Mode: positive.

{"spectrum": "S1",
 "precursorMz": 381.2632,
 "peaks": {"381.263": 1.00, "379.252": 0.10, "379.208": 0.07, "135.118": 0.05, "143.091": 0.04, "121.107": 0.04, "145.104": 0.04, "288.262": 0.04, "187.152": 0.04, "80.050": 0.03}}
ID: Ion formula probably C22H37O5+. A better scan would help confirm this. Retention time: 6.4 min.

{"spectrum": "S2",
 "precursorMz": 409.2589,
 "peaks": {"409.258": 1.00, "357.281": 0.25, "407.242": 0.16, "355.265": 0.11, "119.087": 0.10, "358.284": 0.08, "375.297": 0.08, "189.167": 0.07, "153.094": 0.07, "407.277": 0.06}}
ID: Ion formula probably C23H37O6+. Another ion of the same compound would help confirm this. Retention time: 6.2 min.

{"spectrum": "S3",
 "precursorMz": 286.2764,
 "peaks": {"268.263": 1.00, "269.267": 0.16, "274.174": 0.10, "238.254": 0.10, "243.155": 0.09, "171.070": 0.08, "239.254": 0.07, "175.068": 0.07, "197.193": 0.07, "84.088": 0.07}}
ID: Likely formula C17H35NO2 ([M+H]+, ion C17H36NO2+). Estimated probability 0.87. Retention time: 6.6 min.
Peak assignments: 268.263 = C17H34NO+ (H2O lost); 238.254 = C16H32N+ (CH4O2 lost)

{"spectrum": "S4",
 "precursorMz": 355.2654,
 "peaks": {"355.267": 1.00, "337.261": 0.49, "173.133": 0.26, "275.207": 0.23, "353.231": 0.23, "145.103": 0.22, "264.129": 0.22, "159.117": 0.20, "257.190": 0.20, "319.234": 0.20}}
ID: Ion formula probably C24H35O2+. Much of the strong signal is not assigned to this ion. Retention time: 6.6 min.

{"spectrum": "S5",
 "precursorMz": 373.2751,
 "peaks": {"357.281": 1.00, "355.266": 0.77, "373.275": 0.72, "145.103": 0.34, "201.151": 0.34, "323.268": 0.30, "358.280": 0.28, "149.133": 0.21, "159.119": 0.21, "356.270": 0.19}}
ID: The ion is C24H37O3+. A better scan would help confirm this. Retention time: 6.4 min.

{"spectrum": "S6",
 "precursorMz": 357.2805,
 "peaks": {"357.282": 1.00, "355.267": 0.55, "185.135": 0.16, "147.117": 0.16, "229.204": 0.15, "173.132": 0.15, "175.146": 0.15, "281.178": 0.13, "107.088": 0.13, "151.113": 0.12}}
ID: Ion formula probably C24H37O2+. Retention time: 6.5 min.

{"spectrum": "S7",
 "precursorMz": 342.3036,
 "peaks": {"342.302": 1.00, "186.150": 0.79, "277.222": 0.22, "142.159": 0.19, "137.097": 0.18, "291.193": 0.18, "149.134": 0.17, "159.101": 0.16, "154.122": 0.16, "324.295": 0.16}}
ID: Ion formula probably C20H40NO3+. Retention time: 6.4 min.

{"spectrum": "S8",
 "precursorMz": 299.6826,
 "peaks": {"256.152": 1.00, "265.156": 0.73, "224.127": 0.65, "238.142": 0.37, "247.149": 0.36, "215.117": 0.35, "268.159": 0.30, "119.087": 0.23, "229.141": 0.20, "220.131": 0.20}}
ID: Not annotated. Retention time: 6.6 min.

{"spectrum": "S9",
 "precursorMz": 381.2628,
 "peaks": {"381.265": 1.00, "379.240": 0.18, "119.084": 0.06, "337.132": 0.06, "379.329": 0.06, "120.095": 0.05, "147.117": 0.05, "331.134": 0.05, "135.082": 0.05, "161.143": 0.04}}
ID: Ion formula probably C22H37O5+. A better scan would help confirm this. Retention time: 6.3 min.

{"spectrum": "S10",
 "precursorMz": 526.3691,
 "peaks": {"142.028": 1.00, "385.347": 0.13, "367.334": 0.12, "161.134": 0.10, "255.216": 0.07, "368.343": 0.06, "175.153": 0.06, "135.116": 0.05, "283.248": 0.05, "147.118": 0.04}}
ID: Losses from the precursor: C2H8NO4P to 385.347. Small ions: 161.134 C12H17+. Retention time: 6.5 min.

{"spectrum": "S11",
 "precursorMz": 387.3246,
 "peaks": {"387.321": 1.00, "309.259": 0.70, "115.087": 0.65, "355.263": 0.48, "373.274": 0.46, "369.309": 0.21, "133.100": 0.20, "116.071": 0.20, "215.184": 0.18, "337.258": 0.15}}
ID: Ion formula probably C21H43N2O4+. Retention time: 6.4 min.

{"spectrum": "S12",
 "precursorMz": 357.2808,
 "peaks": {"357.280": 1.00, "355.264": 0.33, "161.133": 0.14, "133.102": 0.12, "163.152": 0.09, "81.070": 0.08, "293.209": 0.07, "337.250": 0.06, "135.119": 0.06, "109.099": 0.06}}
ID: Ion formula probably C24H37O2+. Retention time: 6.4 min.

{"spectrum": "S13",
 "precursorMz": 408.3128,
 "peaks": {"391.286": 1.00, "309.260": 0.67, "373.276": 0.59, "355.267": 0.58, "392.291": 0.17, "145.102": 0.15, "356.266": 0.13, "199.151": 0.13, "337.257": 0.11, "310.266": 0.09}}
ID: [M+NH4]+ of C24H38O4; best candidate, uncertain: 12-Ketolithocholic acid, CC(CCC(=O)O)C1CCC2C3CCC4CC(O)CCC4(C)C3CC(=O)C12C. Class: Steroids and steroid derivatives. Estimated probability 0.56. Retention time: 6.3 min.
Chance of each structure for C24H38O4 [M+NH4]+: 12-Ketolithocholic acid, CC(CCC(=O)O)C1CCC2C3CCC4CC(O)CCC4(C)C3CC(=O)C12C 0.56; 7beta-Hydroxy-12-oxo-5beta-cholan-24-oic Acid, CC(CCC(=O)O)C1CCC2C3C(O)CC4CCCCC4(C)C3CC(=O)C12C 0.07; 3a,7k-chenodeoxy-cholic-acid, CC(CCC(=O)O)C1CCC2C3C(=O)CC4CC(O)CCC4(C)C3CCC12C 0.06; something else 0.31
Peak assignments: 391.286 = C24H39O4+ (NH3 lost); 373.276 = C24H37O3+ (H2O + NH3 lost); 355.267 = C24H35O2+ (2 H2O + NH3 lost); 337.257 = C24H33O+ (H9NO3 lost); 309.260 = C23H33+ (CH9NO4 lost); 145.102 = C11H13+

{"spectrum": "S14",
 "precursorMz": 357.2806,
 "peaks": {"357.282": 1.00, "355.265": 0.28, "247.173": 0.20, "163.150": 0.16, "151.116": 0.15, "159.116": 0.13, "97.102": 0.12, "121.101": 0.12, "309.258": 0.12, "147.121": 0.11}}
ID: The ion is C24H37O2+. Retention time: 6.4 min.

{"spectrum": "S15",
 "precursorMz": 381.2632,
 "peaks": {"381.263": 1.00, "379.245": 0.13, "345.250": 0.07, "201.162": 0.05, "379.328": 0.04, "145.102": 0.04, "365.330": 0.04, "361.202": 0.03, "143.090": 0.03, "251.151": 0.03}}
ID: Ion formula probably C20H38NaO5+. A better scan would help confirm this. Retention time: 6.3 min.

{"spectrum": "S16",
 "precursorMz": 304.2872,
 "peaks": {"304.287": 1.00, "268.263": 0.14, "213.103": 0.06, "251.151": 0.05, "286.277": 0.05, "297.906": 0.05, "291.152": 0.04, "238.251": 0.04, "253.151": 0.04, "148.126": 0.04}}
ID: The ion is C17H38NO3+. A better scan would help confirm this. Retention time: 6.3 min.

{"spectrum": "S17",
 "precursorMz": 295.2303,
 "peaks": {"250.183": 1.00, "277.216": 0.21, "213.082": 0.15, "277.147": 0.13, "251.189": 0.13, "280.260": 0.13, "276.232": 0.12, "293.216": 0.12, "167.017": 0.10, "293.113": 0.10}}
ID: Ion formula probably C18H31O3+. A better scan would help confirm this. Much of the strong signal is not assigned to this ion. Retention time: 6.4 min.

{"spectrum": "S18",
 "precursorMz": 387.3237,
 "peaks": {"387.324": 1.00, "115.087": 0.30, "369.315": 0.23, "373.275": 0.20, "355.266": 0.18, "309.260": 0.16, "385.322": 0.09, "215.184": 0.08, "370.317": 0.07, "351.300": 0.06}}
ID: [M+H]+ of C21H42N2O4; a weak lead is 3-hydroxyhexadecanoyl ornithine, CCCCCCCCCCCCCC(O)CC(=O)NC(CCCN)C(=O)O or something close to it. Retention time: 6.4 min.

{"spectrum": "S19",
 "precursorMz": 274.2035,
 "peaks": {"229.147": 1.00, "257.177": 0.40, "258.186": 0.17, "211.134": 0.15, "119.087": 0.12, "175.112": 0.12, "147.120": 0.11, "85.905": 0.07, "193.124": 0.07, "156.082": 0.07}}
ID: Ion formula probably C14H28NO4+. A better scan would help confirm this. Much of the strong signal is not assigned to this ion. Retention time: 6.2 min.

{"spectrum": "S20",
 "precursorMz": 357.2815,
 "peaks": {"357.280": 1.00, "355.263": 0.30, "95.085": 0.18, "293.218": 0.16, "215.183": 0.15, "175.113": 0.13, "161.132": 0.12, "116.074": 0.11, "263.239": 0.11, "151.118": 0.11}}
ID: Unassigned. Retention time: 6.5 min.

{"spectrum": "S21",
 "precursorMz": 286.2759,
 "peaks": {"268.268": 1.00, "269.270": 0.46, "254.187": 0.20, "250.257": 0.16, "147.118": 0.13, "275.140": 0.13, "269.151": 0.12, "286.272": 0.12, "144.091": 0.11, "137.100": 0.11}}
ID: The ion is C17H36NO2+. Retention time: 6.6 min.

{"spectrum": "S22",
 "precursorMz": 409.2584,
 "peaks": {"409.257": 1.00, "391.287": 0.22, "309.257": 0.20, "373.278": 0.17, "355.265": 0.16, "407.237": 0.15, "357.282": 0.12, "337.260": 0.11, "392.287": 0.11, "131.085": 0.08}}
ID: Not annotated. Retention time: 6.3 min.

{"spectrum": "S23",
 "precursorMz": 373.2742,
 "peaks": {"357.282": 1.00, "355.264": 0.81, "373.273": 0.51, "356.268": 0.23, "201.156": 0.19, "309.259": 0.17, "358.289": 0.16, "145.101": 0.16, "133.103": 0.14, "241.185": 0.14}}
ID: Ion formula probably C24H37O3+. Retention time: 6.4 min.

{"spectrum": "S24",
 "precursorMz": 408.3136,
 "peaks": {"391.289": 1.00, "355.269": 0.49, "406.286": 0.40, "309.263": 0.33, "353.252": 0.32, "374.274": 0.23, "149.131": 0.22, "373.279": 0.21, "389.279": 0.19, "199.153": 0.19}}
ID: Ion formula probably C24H42NO4+. Retention time: 6.4 min.

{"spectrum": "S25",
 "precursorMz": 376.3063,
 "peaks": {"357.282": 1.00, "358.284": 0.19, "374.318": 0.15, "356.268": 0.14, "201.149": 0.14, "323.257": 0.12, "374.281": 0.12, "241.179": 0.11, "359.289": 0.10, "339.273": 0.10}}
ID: Ion formula probably C20H42NO5+. A better scan would help confirm this. Much of the strong signal is not assigned to this ion. Retention time: 6.4 min.

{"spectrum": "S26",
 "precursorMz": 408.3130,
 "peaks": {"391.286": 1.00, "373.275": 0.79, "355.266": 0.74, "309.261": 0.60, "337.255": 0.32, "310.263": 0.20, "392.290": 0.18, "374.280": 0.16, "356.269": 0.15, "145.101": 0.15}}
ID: [M+NH4]+ of C24H38O4; best candidate, uncertain: 12-Ketolithocholic acid, CC(CCC(=O)O)C1CCC2C3CCC4CC(O)CCC4(C)C3CC(=O)C12C. Class: Steroids and steroid derivatives. Estimated probability 0.56. Retention time: 6.3 min.
Chance of each structure for C24H38O4 [M+NH4]+: 12-Ketolithocholic acid, CC(CCC(=O)O)C1CCC2C3CCC4CC(O)CCC4(C)C3CC(=O)C12C 0.56; 7beta-Hydroxy-12-oxo-5beta-cholan-24-oic Acid, CC(CCC(=O)O)C1CCC2C3C(O)CC4CCCCC4(C)C3CC(=O)C12C 0.07; 3a,7k-chenodeoxy-cholic-acid, CC(CCC(=O)O)C1CCC2C3C(=O)CC4CC(O)CCC4(C)C3CCC12C 0.06; something else 0.31
Peak assignments: 391.286 = C24H39O4+ (NH3 lost); 373.275 = C24H37O3+ (H2O + NH3 lost); 355.266 = C24H35O2+ (2 H2O + NH3 lost); 337.255 = C24H33O+ (H9NO3 lost); 309.261 = C23H33+ (CH9NO4 lost); 145.101 = C11H13+

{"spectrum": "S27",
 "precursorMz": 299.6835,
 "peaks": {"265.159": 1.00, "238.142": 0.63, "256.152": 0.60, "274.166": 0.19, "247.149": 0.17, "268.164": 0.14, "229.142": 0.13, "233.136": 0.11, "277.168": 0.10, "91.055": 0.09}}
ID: Small ions: 91.055 C7H7+. Retention time: 6.6 min.

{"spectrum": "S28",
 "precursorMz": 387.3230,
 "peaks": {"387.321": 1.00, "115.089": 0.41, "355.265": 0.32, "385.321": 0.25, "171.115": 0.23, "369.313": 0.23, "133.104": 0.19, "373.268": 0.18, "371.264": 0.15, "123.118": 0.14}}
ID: The ion is C21H43N2O4+. A better scan would help confirm this. Retention time: 6.4 min.

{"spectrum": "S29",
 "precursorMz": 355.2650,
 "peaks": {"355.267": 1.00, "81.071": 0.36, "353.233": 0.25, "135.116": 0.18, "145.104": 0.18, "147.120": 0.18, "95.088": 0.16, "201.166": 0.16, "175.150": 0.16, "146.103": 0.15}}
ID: Ion formula probably C24H35O2+. Much of the strong signal is not assigned to this ion. Retention time: 6.5 min.

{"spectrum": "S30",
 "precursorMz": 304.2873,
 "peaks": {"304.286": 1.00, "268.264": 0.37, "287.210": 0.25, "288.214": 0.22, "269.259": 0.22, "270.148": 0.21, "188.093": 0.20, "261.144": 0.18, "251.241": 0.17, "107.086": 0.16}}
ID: The ion is C17H38NO3+. A better scan would help confirm this. Much of the strong signal is not assigned to this ion. Retention time: 6.3 min.

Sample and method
Species: Mus musculus
Acquired on: maXis
Strain: C57Bl/6
Material: feces
Genotype: Cd8a knockout
Extract: ethanol-water (9:1)
Time: 11 months
Antibiotics: none
Method: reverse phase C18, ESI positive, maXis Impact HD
Treatment: high-fat diet
Health: obese, CD8KO
Title: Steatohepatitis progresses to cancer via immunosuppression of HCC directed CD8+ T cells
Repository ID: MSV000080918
